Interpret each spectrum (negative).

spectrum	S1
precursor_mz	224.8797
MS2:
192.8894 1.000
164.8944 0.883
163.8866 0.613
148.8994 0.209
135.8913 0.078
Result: Reads as inorganic or metal-containing ion. (p = 0.80). Observed at 17.3 min. CE 21.5.

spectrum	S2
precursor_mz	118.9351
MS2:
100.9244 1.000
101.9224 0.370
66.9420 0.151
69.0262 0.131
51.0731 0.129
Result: Reads as inorganic or metal-containing ion. (p = 0.65) The spectrum may be mixed. Observed at 17.3 min. CE 21.5.

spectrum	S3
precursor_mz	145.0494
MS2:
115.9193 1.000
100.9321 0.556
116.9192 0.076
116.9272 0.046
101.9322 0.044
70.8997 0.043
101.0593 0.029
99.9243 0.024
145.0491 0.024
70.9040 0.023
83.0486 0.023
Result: Reads as inorganic or metal-containing ion. (p = 0.80) The spectrum may be mixed. Observed at 17.3 min. CE 21.5.

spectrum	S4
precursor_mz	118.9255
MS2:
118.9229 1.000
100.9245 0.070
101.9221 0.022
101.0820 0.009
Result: Reads as inorganic or metal-containing ion. A better scan would help confirm this. (p = 0.78). Observed at 17.3 min. CE 21.5.

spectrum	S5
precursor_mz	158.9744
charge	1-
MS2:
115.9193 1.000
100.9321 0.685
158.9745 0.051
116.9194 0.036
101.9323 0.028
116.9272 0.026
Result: Reads as inorganic or metal-containing ion. (p = 0.80). Observed at 17.3 min. CE 21.5.

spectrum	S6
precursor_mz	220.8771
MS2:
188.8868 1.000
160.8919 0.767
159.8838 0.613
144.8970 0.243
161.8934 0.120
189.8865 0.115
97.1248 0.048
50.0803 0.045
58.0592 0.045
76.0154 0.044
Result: Reads as inorganic or metal-containing ion. (p = 0.80). Observed at 17.3 min. CE 21.5.

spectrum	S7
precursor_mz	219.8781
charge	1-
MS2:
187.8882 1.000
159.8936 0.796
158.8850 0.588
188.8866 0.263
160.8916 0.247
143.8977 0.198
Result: Reads as inorganic or metal-containing ion. (p = 0.80). Observed at 17.3 min. CE 21.5.

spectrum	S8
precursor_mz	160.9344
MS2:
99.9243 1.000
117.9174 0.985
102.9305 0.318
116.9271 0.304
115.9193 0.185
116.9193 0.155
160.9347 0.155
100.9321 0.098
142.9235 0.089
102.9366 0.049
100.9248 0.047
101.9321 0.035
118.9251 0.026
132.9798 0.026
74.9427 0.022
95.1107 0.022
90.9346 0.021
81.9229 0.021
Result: Reads as inorganic or metal-containing ion. (p = 0.80) The spectrum may be mixed. Observed at 17.3 min. CE 21.5.

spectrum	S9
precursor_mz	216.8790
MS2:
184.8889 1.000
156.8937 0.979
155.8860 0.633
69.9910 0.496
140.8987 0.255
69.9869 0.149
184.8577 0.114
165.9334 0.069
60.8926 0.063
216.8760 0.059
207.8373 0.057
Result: Reads as inorganic or metal-containing ion. (p = 0.80). Observed at 17.3 min. CE 21.5.

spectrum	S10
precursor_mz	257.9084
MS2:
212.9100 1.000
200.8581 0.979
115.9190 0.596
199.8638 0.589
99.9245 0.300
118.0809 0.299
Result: Reads as inorganic or metal-containing ion. (p = 0.80). Observed at 17.3 min. CE 21.5.

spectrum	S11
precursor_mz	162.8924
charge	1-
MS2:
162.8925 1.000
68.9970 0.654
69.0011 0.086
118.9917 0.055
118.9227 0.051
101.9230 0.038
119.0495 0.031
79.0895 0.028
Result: Reads as inorganic or metal-containing ion. A better scan would help confirm this. (p = 0.78). Observed at 17.3 min. CE 21.5.

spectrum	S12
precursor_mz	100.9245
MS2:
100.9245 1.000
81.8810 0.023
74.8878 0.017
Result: Reads as inorganic or metal-containing ion. A better scan would help confirm this. (p = 0.78) The spectrum may be mixed. Observed at 17.3 min. CE 21.5.

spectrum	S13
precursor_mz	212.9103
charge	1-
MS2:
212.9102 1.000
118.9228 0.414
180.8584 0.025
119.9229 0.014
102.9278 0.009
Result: Reads as inorganic or metal-containing ion. (p = 0.80). Observed at 17.3 min. CE 21.5.

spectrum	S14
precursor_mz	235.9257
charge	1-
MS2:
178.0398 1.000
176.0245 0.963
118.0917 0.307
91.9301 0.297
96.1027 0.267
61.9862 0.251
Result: Reads as inorganic or metal-containing ion. A better scan would help confirm this. (p = 0.78). Observed at 17.3 min. CE 21.5.

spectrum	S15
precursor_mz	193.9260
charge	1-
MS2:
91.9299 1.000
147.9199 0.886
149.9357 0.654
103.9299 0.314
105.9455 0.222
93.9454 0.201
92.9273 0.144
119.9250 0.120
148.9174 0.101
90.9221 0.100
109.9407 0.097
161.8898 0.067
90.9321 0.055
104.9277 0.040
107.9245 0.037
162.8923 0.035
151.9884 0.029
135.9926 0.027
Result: Reads as inorganic or metal-containing ion. (p = 0.80). Observed at 17.3 min. CE 21.5.

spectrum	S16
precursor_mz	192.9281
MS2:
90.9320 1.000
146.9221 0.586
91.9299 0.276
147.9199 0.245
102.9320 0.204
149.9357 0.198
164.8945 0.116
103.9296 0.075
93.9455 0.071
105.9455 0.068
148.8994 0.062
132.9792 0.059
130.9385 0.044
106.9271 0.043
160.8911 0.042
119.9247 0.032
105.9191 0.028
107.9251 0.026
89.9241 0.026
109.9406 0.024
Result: Reads as inorganic or metal-containing ion. (p = 0.80). Observed at 17.3 min. CE 21.5.

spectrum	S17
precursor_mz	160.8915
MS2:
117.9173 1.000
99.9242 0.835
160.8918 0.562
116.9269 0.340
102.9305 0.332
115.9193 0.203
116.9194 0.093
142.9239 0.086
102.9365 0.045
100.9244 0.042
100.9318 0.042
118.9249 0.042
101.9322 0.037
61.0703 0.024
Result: Reads as inorganic or metal-containing ion. (p = 0.80) The spectrum may be mixed. Observed at 17.3 min. CE 21.5.

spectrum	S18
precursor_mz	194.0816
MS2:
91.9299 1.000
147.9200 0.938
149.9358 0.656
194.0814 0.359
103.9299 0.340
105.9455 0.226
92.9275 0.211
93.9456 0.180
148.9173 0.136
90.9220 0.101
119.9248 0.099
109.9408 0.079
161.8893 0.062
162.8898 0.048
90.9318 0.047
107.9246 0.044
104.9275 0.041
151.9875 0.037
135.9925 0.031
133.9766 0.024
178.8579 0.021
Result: Reads as inorganic or metal-containing ion. (p = 0.80) The spectrum may be mixed. Observed at 17.3 min. CE 21.5.

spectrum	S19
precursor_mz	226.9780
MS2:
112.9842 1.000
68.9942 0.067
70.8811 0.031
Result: Reads as inorganic or metal-containing ion. A better scan would help confirm this. (p = 0.78). Observed at 17.3 min. CE 21.5.

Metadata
Organism: Solanum lycopersicum
MS platform: Thermo Q Exactive Plus Orbitrap
Preparation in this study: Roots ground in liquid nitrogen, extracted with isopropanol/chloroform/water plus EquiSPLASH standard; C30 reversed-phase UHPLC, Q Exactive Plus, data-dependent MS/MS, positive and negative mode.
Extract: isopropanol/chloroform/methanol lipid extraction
Material: roots
Treatment: control (no waterlogging)
Method: C30 reversed phase, negative mode
Strain: Moneymaker
Dataset: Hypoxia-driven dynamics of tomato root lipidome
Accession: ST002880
